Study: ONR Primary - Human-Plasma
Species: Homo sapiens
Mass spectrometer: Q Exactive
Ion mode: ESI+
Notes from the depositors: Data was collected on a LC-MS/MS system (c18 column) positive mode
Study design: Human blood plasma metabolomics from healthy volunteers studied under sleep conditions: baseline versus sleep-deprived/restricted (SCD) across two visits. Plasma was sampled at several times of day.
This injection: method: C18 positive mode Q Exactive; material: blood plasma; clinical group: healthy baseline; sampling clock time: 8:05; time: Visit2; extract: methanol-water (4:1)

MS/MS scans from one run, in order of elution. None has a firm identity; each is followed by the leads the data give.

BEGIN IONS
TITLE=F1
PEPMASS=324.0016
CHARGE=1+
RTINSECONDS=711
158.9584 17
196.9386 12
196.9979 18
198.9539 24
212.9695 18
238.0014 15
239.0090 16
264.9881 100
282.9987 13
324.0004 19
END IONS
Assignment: Likely inorganic or metal-containing ion. This scan alone may not settle the call.

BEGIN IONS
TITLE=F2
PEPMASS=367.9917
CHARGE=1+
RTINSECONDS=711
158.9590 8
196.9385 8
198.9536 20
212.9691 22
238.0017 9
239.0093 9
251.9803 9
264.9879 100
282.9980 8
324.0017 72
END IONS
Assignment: Probably not a sample metabolite as such: iron adduct ion, FeC9H14NO11+.

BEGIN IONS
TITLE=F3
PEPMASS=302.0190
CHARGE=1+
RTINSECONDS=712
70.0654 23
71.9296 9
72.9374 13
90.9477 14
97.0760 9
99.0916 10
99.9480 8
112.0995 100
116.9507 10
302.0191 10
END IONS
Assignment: Small ions: 99.0916 C5H11N2+, 97.0760 C5H9N2+, 70.0654 C4H8N+.
